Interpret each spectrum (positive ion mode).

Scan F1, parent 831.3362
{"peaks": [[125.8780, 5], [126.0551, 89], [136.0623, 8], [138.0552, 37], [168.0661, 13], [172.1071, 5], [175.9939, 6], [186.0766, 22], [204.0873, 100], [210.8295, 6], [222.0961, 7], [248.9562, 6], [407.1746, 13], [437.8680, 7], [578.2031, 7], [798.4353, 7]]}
Likely formula C32H54N4O21 ([M+H]+, ion C32H55N4O21+). Class: Organooxygen compounds. Retention 0.9 min.
Peak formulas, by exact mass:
  578.2031 C19H36N3O17+
  204.0873 C8H14NO5+
  186.0766 C8H12NO4+
  175.9939 C3H2N3O6+
  168.0661 C8H10NO3+
  138.0552 C7H8NO2+
  126.0551 C6H8NO2+
Ranked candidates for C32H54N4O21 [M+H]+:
  N,N',N'',N'''-tetraacetylchitotetraose, CC(=O)NC1C(O)OC(CO)C(OC2OC(CO)C(OC3OC(CO)C(OC4OC(CO)C(O)C(O)C4NC(C)=O)C(O)C3NC(C)=O)C(O)C2NC(C)=O)C1O, p=0.15
  beta-GalpNAc-(1->4)-GlcpNAc-(1->3)-GalpNAc-(1->4)-GlcpNAc, CC(=O)NC1C(O)OC(CO)C(OC2OC(CO)C(O)C(OC3OC(CO)C(OC4OC(CO)C(O)C(O)C4NC(C)=O)C(O)C3NC(C)=O)C2NC(C)=O)C1O, p=0.03
  none of these, p=0.82

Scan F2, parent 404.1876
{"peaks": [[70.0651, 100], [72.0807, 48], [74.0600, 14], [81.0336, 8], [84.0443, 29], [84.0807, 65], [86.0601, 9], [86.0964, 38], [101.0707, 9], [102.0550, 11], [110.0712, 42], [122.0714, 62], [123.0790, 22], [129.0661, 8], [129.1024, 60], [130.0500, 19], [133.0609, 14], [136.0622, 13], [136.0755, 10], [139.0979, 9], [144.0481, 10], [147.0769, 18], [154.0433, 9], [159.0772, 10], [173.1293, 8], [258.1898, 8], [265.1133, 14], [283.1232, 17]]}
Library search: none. Formula: undetermined. Fragments with one fitting formula: 147.0769 C5H11N2O3+, 139.0979 C6H11N4+, 136.0755 C8H10NO+, 130.0500 C5H8NO3+, 129.1024 C6H13N2O+, 129.0661 C5H9N2O2+, 122.0714 C6H8N3+, 110.0712 C5H8N3+, 102.0550 C4H8NO2+, 101.0707 C4H9N2O+, 86.0964 C5H12N+, 86.0601 C4H8NO+, 84.0807 C5H10N+, 84.0443 C4H6NO+, 81.0336 C5H5O+, 74.0600 C3H8NO+, 72.0807 C4H10N+, 70.0651 C4H8N+. Often a marker: 110.0712 (histidine immonium), 86.0964 (leucine or isoleucine immonium), 84.0807 (lysine or pipecolate immonium); isomers are possible. Retention 0.9 min.

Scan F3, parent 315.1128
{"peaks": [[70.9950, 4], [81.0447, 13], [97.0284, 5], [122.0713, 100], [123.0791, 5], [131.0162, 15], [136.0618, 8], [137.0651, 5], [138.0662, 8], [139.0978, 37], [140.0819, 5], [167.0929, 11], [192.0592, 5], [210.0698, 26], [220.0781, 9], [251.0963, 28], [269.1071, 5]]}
Best ion formula, uncertain: C12H19N4O4S+. Retention 0.9 min.
Peak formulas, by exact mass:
  269.1071 C11H17N4O2S+ (loss of CH2O2)
  251.0963 C11H15N4OS+ (loss of CH2O2 + H2O)
  210.0698 C9H12N3OS+
  192.0592 C9H10N3S+
  167.0929 C7H11N4O+
  140.0819 C6H10N3O+
  139.0978 C6H11N4+
  138.0662 C6H8N3O+
  131.0162 C5H7O2S+
  122.0713 C6H8N3+
  97.0284 C5H5O2+
  81.0447 C4H5N2+
  70.9950 C3H3S+
Ranked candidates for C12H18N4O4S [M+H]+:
  CC(=C(CCO)S(=O)O)N(C=O)Cc1cnc(C)nc1N, p=0.12
  none of these, p=0.88

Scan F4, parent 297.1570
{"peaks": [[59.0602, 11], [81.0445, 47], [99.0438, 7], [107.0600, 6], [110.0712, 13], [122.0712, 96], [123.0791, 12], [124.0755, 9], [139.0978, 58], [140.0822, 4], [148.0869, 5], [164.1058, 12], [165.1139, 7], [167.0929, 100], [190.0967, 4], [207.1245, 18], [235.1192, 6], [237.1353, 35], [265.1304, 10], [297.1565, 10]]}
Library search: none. Formula candidates: C13H21N4O4+ 0.08. Mass differences fit C2H4O2 to 237.1353. Fragments with one fitting formula: 167.0929 C7H11N4O+, 139.0978 C6H11N4+, 124.0755 C7H10NO+, 122.0712 C6H8N3+, 110.0712 C5H8N3+, 107.0600 C6H7N2+, 99.0438 C5H7O2+, 81.0445 C4H5N2+, 59.0602 C2H7N2+. Retention 0.9 min.

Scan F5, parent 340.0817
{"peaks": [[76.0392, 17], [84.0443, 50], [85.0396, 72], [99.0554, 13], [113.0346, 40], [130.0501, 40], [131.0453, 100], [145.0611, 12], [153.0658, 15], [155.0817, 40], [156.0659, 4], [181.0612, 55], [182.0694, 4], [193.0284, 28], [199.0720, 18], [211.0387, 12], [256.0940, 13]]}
Tentatively NC(CCC(=O)NC(CS(=O)O)C(=O)NCC(=O)O)C(=O)O or a related isomer (C10H17N3O8S, [M+H]+). Class: Carboxylic acids and derivatives. Retention 1.0 min.
Peak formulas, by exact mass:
  256.0940 C10H14N3O5+ (loss of H4O3S)
  211.0387 C5H11N2O5S+
  199.0720 C8H11N2O4+
  193.0284 C5H9N2O4S+
  181.0612 C8H9N2O3+
  156.0659 C7H10NO3+
  155.0817 C7H11N2O2+
  153.0658 C7H9N2O2+
  145.0611 C5H9N2O3+
  131.0453 C4H7N2O3+
  130.0501 C5H8NO3+
  113.0346 C4H5N2O2+
  99.0554 C4H7N2O+
  85.0396 C3H5N2O+
  84.0443 C4H6NO+
  76.0392 C2H6NO2+
Ranked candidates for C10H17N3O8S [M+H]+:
  NC(CCC(=O)NC(CS(=O)O)C(=O)NCC(=O)O)C(=O)O, p=0.65
  none of these, p=0.35

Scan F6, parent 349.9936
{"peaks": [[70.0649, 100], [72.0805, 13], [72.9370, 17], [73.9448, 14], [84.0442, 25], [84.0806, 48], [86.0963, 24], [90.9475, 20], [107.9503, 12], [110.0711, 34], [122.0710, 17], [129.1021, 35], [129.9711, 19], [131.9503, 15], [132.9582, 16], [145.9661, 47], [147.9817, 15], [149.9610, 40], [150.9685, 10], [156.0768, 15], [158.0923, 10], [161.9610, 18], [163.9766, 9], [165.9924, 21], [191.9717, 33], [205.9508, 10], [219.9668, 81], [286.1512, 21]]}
Reads as iron adduct ion (FeC10H14O10+). Retention 1.1 min.

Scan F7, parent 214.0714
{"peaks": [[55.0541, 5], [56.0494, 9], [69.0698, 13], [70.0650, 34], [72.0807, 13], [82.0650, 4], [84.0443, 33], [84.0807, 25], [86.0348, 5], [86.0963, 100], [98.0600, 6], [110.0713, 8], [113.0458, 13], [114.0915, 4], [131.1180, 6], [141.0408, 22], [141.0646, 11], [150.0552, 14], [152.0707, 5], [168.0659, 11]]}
Ion formula C9H12NO5+; adduct and structure open. Retention 1.1 min.

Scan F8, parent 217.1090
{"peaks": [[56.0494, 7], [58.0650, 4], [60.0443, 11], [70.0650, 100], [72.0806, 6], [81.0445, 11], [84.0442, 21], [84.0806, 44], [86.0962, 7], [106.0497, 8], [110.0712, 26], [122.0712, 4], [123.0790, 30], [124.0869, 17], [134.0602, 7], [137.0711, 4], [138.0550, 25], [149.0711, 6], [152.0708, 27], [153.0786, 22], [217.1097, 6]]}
[M+H-H2O]+ of C11H14N4O2; best candidate, uncertain: Cyclo(his-pro), O=C1C(Cc2cnc[nH]2)N=C(O)C2CCCN12. Another ion of the same compound would help confirm this. Retention 1.1 min.
Peak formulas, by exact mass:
  217.1097 C11H13N4O+ (precursor)
  149.0711 C8H9N2O+ (loss of C3H4N2)
  137.0711 C7H9N2O+ (loss of C4H4N2)
  134.0602 C8H8NO+ (loss of C3H5N3)
  124.0869 C6H10N3+ (loss of C5H3NO)
  123.0790 C6H9N3+•
  122.0712 C6H8N3+ (loss of C5H5NO)
  110.0712 C5H8N3+
  84.0806 C5H10N+
  84.0442 C4H6NO+
  81.0445 C4H5N2+
  70.0650 C4H8N+
  60.0443 C2H6NO+
  58.0650 C3H8N+
  56.0494 C3H6N+

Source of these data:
Source: Escherichia coli
Instrument: Orbitrap ID-X
Run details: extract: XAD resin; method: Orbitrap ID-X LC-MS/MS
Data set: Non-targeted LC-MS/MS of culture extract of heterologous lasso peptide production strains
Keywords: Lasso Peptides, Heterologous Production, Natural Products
